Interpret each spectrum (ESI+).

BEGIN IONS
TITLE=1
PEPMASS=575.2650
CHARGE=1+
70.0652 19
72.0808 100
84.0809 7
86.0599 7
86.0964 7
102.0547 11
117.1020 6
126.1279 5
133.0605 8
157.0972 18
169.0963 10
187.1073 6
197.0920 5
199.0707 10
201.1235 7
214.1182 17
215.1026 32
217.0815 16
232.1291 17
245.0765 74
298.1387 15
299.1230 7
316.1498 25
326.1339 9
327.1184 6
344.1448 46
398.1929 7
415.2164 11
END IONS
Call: Small ions: 157.0972 C7H13N2O2+, 117.1020 C5H13N2O+, 102.0547 C4H8NO2+, 86.0964 C5H12N+, 86.0599 C4H8NO+, 84.0809 C5H10N+, 72.0808 C4H10N+, 70.0652 C4H8N+. Often a marker: 70.0652 (proline immonium); isomers are possible. No formula scored well. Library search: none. Observed at 2.3 min.

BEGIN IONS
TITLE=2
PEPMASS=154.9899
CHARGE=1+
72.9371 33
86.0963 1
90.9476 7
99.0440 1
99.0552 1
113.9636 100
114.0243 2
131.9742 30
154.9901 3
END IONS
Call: Reads as inorganic or metal-containing ion. Observed at 2.7 min.

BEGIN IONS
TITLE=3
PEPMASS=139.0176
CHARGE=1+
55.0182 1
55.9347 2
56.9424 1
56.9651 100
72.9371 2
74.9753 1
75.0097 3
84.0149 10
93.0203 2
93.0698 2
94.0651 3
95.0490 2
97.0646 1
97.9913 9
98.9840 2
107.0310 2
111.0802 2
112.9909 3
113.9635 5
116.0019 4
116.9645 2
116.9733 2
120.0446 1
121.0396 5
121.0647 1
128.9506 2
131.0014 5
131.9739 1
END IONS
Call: Likely calcium adduct ion: CaC4H7N2O+. Observed at 2.6 min.

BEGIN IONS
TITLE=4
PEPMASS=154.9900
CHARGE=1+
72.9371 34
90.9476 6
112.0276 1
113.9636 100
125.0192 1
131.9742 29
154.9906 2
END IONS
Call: Reads as inorganic or metal-containing ion. Observed at 2.2 min.

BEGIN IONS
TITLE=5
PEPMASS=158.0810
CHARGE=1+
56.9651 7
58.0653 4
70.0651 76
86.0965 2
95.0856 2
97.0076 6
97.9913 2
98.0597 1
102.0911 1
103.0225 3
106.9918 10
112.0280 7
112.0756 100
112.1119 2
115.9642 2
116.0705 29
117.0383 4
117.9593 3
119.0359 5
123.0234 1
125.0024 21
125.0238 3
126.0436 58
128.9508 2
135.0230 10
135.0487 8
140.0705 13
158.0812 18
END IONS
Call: Precursor loses H2O to 140.0705, C2H2O to 116.0705, CH2O2 to 112.0756. Peaks explained: 140.0705 C7H10NO2+, 116.0705 C5H10NO2+, 112.0756 C6H10NO+, 70.0651 C4H8N+. C7H12NO3+; most likely C7H11NO3 as [M+H]+. No structure assigned. Observed at 2.4 min.
Structure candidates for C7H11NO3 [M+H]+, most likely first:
  0.44 N-acetylproline, CC(=O)N1CCCC1C(=O)O
  0.56 something else

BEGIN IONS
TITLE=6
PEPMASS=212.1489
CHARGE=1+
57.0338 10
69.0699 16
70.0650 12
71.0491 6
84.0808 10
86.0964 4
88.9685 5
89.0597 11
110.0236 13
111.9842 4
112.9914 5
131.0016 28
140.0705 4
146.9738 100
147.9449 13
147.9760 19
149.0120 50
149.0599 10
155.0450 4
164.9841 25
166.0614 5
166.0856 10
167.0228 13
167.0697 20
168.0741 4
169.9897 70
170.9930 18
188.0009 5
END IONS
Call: No formula scored well. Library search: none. Observed at 2.4 min.

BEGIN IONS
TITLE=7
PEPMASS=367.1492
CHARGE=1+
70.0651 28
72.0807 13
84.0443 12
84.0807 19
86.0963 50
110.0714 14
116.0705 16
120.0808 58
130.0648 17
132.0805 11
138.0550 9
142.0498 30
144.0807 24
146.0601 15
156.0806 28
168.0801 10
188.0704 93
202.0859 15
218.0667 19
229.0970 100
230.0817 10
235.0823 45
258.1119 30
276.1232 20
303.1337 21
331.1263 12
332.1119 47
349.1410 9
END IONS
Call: Precursor loses CH2O2 + H2O to 303.1337. Tentatively 1-beta-D-Glucopyranosyl-L-tryptophan, NC(Cc1cn(C2OC(CO)C(O)C(O)C2O)c2ccccc12)C(=O)O or a related isomer (C17H22N2O7, [M+H]+). Observed at 2.6 min.
Structure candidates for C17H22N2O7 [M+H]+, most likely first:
  0.33 1-beta-D-Glucopyranosyl-L-tryptophan, NC(Cc1cn(C2OC(CO)C(O)C(O)C2O)c2ccccc12)C(=O)O
  0.05 Tryptophan 2-C-mannoside, NC(Cc1c(C2OC(CO)C(O)C(O)C2O)[nH]c2ccccc12)C(=O)O
  0.62 something else

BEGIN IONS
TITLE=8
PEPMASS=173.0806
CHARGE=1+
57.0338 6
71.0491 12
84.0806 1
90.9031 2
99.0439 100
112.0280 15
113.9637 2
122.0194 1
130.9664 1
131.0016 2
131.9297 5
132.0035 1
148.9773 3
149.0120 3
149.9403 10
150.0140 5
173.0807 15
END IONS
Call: Small ions: 99.0439 C5H7O2+, 71.0491 C4H7O+, 57.0338 C3H5O+. Formula candidates: C8H13O4+ (score 0.25, explains 40%). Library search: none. Observed at 2.6 min.

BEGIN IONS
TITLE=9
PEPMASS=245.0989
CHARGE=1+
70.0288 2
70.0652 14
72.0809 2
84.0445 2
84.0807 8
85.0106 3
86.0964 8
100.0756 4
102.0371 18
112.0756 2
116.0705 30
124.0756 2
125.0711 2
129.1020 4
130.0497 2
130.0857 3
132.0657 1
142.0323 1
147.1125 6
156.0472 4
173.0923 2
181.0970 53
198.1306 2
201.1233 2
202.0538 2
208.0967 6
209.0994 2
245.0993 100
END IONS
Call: Small ions: 129.1020 C6H13N2O+, 116.0705 C5H10NO2+, 100.0756 C5H10NO+, 86.0964 C5H12N+, 84.0807 C5H10N+. Often a marker: 86.0964 (leucine or isoleucine immonium), 84.0807 (lysine or pipecolate immonium); isomers are possible. No formula scored well. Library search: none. Observed at 2.3 min.

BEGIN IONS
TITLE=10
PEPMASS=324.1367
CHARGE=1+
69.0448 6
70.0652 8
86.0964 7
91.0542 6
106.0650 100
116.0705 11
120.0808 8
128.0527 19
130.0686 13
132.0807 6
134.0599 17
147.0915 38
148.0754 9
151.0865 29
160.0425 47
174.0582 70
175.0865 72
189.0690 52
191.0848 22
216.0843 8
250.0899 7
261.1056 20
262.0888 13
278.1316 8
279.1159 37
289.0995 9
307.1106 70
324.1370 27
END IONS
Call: Precursor loses NH3 to 307.1106, CH3NO to 279.1159. Fragments: 307.1106 C15H19N2O3S+, 189.0690 C7H13N2O2S+, 175.0865 C10H11N2O+, 174.0582 C7H12NO2S+, 160.0425 C6H10NO2S+, 106.0650 C7H8N+. Likely CC1(C)SC(CNC(=O)C(N)c2ccccc2)NC1C(=O)O (C15H21N3O3S, [M+H]+). Class: Carboxylic acids and derivatives. Observed at 2.7 min.
Structure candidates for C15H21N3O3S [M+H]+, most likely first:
  0.71 CC1(C)SC(CNC(=O)C(N)c2ccccc2)NC1C(=O)O
  0.29 something else

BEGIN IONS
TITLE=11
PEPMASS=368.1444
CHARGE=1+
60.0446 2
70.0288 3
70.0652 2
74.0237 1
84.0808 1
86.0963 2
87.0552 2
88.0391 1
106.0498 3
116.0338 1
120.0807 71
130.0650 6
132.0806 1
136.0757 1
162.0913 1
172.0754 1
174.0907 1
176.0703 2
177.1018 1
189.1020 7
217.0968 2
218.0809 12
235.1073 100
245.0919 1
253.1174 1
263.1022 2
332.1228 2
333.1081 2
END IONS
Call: Fragment formulas: 235.1073 C12H15N2O3+, 218.0809 C12H12NO3+, 189.1020 C11H13N2O+, 120.0807 C8H10N+. Tentatively Asp-Phe-Ser, NC(CC(=O)O)C(=O)NC(Cc1ccccc1)C(=O)NC(CO)C(=O)O or a related isomer (C16H21N3O7, [M+H]+). Observed at 2.5 min.
Structure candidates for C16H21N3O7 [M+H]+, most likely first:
  0.24 Asp-Phe-Ser, NC(CC(=O)O)C(=O)NC(Cc1ccccc1)C(=O)NC(CO)C(=O)O
  0.05 NC(CC(=O)NC(Cc1ccccc1)C(=O)NC(CO)C(=O)O)C(=O)O (in silico)
  0.71 something else

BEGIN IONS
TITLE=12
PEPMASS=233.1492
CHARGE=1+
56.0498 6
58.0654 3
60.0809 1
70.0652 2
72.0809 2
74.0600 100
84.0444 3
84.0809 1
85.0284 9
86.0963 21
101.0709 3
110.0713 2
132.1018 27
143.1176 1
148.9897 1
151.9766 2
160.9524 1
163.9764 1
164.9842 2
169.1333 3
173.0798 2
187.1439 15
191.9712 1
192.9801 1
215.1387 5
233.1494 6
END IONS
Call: Precursor loses CH2O2 to 187.1439. Main product ions: 187.1439 C9H19N2O2+, 132.1018 C6H14NO2+, 86.0963 C5H12N+, 74.0600 C3H8NO+. C10H21N2O4+; most likely C10H20N2O4 as [M+H]+. No structure assigned. Class: Carboxylic acids and derivatives. Observed at 2.4 min.
Structure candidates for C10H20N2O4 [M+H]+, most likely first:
  0.30 Threonylleucine, CC(C)CC(NC(=O)C(N)C(C)O)C(=O)O
  0.10 Thr-Ile, CCC(C)C(NC(=O)C(N)C(C)O)C(=O)O
  0.60 something else

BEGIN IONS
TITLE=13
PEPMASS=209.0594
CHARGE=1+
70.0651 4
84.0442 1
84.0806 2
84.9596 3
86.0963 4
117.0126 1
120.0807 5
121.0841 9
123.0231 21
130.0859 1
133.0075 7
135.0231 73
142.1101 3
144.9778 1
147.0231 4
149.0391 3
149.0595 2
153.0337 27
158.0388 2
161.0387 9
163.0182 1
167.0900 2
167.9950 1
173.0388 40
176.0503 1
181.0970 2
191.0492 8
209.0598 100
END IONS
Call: Likely calcium adduct ion: CaC8H13N2O2+. This scan alone may not settle the call. Observed at 2.3 min.

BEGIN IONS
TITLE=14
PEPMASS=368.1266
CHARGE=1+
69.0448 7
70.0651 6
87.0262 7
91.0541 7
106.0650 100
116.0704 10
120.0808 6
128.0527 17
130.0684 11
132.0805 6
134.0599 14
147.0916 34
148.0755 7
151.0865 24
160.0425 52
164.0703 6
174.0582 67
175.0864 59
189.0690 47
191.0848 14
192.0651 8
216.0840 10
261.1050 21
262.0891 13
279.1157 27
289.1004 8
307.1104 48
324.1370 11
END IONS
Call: Precursor loses CO2 to 324.1370. Assigned ions: 175.0864 C10H11N2O+, 174.0582 C7H12NO2S+, 160.0425 C6H10NO2S+, 106.0650 C7H8N+. Tentatively CC1(C)SC(C(NC(=O)C(N)c2ccccc2)C(=O)O)NC1C(=O)O or a related isomer (C16H21N3O5S, [M+H]+). Class: Carboxylic acids and derivatives. Observed at 2.7 min.
Structure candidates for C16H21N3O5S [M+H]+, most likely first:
  0.60 CC1(C)SC(C(NC(=O)C(N)c2ccccc2)C(=O)O)NC1C(=O)O
  0.40 something else

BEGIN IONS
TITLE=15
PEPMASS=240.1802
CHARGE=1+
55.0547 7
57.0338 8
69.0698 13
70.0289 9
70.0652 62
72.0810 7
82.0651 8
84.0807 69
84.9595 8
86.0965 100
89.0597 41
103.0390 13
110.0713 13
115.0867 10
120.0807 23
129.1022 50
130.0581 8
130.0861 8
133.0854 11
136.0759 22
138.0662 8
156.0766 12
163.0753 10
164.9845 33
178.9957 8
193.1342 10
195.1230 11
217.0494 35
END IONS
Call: Precursor loses C2H7N to 195.1230. Best ion formula, uncertain: C10H26NO5+. This scan alone may not settle the call. Observed at 2.5 min.

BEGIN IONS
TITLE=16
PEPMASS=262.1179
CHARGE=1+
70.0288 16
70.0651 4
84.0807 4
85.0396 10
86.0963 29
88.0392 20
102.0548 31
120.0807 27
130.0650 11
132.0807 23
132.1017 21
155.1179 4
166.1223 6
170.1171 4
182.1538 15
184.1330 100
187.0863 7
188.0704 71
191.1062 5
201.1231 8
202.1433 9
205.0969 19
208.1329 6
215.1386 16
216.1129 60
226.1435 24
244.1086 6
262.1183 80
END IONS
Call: Precursor loses CH2O2 to 216.1129. Fragments: 216.1129 C12H14N3O+, 188.0704 C11H10NO2+, 102.0548 C4H8NO2+, 86.0963 C5H12N+. Best ion formula, uncertain: C13H16N3O3+. Class: Carboxylic acids and derivatives. Observed at 2.9 min.

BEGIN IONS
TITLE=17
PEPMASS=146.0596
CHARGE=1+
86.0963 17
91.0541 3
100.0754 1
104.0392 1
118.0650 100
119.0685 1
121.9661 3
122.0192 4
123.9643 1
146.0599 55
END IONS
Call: Precursor loses CO to 118.0650. Ion formula C9H8NO+; adduct and structure open. This scan alone may not settle the call. Observed at 2.6 min.

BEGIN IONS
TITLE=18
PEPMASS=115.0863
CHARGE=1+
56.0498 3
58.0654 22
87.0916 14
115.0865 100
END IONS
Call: Precursor loses CO to 87.0916. Peaks explained: 87.0916 C4H11N2+, 58.0654 C3H8N+, 56.0498 C3H6N+. Tentatively 1,3-Dimethyl-2-imidazolidinone, CN1CCN(C)C1=O (C5H10N2O, [M+H]+). Observed at 2.5 min.
Structure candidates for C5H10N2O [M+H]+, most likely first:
  0.68 1,3-Dimethyl-2-imidazolidinone, CN1CCN(C)C1=O
  0.07 1-methylpiperazin-2-one, CN1CCNCC1=O
  0.25 something else

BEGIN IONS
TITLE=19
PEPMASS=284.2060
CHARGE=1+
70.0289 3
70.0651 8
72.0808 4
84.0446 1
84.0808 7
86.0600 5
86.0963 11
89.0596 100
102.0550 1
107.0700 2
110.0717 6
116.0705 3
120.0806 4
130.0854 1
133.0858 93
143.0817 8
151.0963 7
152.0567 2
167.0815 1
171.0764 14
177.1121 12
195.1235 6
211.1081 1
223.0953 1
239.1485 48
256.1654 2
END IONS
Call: Precursor loses C2H7N to 239.1485. Tentatively 3,6,9,12,15-Pentaoxaheptadecan-1-ol, CCOCCOCCOCCOCCOCCO (C12H26O6, [M+NH4]+). Class: Organooxygen compounds. Observed at 2.6 min.
Structure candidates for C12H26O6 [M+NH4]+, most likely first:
  0.52 3,6,9,12,15-Pentaoxaheptadecan-1-ol, CCOCCOCCOCCOCCOCCO
  0.48 something else

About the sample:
Source: Nasua nasua
Acquired on: Q Exactive
Study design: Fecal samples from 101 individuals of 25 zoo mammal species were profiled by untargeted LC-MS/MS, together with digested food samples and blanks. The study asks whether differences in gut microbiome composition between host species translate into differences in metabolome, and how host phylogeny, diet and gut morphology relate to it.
Extract: 50% methanol
Method: LC-MS/MS, Q Exactive, DDA
Material: feces
Data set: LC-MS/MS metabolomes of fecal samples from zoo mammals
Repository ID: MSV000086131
